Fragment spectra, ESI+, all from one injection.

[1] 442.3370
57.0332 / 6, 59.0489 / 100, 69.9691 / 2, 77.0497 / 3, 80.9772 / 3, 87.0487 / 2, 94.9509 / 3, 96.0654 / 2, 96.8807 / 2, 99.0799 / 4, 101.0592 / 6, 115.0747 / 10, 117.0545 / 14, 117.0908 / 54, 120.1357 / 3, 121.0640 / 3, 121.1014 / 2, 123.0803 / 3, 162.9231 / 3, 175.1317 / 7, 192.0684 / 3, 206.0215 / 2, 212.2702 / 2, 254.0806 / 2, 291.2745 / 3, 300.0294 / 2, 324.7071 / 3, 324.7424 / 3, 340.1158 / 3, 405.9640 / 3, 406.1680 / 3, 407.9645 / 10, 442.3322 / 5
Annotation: Likely PPG (7), CC(O)COC(C)COC(C)COC(C)COC(C)COC(C)COC(C)CO (C21H44O8, [M+NH4]+). Class: Organooxygen compounds. Elutes at 695 s.
Peak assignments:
  57.0332: C3H5O+
  59.0489: C3H7O+
  99.0799: C6H11O+
  101.0592: C5H9O2+
  115.0747: C6H11O2+
  117.0545: C5H9O3+
  117.0908: C6H13O2+
  175.1317: C9H19O3+
  442.3322: C21H48NO8+ (precursor)
Ranked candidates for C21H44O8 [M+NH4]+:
  PPG (7), CC(O)COC(C)COC(C)COC(C)COC(C)COC(C)COC(C)CO 0.81
  CC(O)COCC(C)OCC(C)OCC(C)OCC(C)OCC(C)OCC(C)O 0.03
  something else 0.16

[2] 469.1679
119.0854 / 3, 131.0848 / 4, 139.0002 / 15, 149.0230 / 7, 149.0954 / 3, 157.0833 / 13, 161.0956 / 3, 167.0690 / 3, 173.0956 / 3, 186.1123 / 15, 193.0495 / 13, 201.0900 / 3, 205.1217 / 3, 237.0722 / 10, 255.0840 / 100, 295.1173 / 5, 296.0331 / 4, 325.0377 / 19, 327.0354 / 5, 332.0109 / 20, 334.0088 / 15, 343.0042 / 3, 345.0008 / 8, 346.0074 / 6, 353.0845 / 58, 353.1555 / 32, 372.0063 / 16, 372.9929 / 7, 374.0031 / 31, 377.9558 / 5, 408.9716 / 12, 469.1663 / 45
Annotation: Tentative composition C20H30NaO11+. Elutes at 674 s.
Peak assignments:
  139.0002: C4H4NaO4+
  149.0230: C8H5O3+
  157.0833: C6H14NaO3+
  193.0495: C10H9O4+
  237.0722: C10H14NaO5+
  255.0840: C10H16NaO6+
  295.1173: C15H19O6+
  353.0845: C14H18NaO9+
  353.1555: C16H26NaO7+
  469.1663: C20H30NaO11+ (precursor)

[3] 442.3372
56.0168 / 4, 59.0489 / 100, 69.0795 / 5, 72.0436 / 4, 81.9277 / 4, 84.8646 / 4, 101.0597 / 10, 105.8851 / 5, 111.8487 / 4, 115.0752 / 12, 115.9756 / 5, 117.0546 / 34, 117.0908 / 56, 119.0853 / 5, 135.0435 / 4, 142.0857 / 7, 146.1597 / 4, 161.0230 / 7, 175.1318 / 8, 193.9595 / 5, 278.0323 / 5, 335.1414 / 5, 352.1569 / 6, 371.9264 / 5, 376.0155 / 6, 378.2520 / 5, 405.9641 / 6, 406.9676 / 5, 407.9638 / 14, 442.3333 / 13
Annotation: Likely PPG (7), CC(O)COC(C)COC(C)COC(C)COC(C)COC(C)COC(C)CO (C21H44O8, [M+NH4]+). Class: Organooxygen compounds. Elutes at 694 s.
Peak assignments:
  59.0489: C3H7O+
  101.0597: C5H9O2+
  115.0752: C6H11O2+
  117.0546: C5H9O3+
  117.0908: C6H13O2+
  119.0853: C9H11+
  135.0435: C8H7O2+
  175.1318: C9H19O3+
  442.3333: C21H48NO8+ (precursor)
Ranked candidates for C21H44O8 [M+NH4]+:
  PPG (7), CC(O)COC(C)COC(C)COC(C)COC(C)COC(C)COC(C)CO 0.83
  something else 0.17

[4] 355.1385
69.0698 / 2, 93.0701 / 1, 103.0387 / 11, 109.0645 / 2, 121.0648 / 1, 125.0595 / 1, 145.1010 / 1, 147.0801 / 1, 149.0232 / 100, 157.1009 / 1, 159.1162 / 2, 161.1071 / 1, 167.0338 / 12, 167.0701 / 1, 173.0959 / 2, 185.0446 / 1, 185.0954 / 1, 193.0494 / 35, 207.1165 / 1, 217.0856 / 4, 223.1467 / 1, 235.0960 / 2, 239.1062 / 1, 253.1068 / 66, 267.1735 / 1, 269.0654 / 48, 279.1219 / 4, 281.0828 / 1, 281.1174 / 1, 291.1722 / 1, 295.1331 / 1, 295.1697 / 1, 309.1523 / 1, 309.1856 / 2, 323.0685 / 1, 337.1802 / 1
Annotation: C17H23O8+; most likely C17H22O8 as [M+H]+. No structure assigned. Class: Benzene and substituted derivatives. Elutes at 671 s.
Peak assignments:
  103.0387: C4H7O3+
  149.0232: C8H5O3+
  167.0338: C8H7O4+
  193.0494: C10H9O4+
  217.0856: C13H13O3+
  253.1068: C13H17O5+
  269.0654: C12H13O7+ (C5H10O lost)
  279.1219: C15H19O5+ (C2H4O3 lost)

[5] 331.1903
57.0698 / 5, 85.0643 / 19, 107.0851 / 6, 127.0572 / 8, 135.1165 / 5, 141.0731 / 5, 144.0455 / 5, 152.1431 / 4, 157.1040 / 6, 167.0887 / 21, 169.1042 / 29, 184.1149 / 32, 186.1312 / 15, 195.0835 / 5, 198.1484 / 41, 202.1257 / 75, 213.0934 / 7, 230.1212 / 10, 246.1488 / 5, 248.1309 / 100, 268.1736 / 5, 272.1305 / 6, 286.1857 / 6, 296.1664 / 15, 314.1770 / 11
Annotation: Ion formula C20H27O4+; adduct and structure open. This scan alone may not settle the call. Much of the strong signal is not assigned to this ion. Elutes at 661 s.

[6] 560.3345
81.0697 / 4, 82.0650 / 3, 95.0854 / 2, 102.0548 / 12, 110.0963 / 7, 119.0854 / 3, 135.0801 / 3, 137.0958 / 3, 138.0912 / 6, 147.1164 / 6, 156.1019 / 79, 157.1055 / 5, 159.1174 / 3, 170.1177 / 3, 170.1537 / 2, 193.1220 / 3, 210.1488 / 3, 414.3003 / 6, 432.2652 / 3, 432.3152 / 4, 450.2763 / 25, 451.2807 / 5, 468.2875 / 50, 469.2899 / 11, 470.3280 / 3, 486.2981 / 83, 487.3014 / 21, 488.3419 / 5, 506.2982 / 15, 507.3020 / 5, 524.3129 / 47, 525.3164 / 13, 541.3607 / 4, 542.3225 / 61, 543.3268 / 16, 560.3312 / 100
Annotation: Mass differences fit H2O to 542.3225, 2 H2O to 524.3129. By mass alone: 156.1019 C8H14NO2+, 147.1164 C11H15+, 138.0912 C8H12NO+, 110.0963 C7H12N+, 102.0548 C4H8NO2+. Elutes at 694 s.

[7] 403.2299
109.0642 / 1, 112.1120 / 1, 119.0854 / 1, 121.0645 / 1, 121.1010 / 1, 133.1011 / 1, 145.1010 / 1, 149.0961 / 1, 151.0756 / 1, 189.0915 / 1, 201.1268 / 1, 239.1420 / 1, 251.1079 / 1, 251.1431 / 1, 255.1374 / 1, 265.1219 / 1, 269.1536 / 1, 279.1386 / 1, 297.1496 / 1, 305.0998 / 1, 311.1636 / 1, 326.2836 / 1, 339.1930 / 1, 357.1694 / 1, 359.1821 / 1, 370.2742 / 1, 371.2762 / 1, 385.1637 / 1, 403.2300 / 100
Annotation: C24H35O3S+; most likely C24H34O3S as [M+H]+. No structure assigned. Elutes at 675 s.

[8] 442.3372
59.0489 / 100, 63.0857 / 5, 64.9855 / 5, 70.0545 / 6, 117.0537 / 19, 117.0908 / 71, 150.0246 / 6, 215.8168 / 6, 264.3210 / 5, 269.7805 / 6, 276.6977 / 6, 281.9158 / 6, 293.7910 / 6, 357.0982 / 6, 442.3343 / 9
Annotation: Likely PPG (7), CC(O)COC(C)COC(C)COC(C)COC(C)COC(C)COC(C)CO (C21H44O8, [M+NH4]+). Class: Organooxygen compounds. This scan alone may not settle the call. Elutes at 686 s.
Peak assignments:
  59.0489: C3H7O+
  117.0537: C5H9O3+
  117.0908: C6H13O2+
  442.3343: C21H48NO8+ (precursor)
Ranked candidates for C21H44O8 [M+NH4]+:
  PPG (7), CC(O)COC(C)COC(C)COC(C)COC(C)COC(C)COC(C)CO 0.86
  something else 0.14

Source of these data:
Source given for the study: environmental samples
Mass spectrometer: Q Exactive
Preparation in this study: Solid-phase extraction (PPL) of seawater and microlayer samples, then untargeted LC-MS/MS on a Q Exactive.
Sample metadata: setting: seaspray mesocosm; material: dissolved organic matter; extract: solid-phase extraction (PPL)
Data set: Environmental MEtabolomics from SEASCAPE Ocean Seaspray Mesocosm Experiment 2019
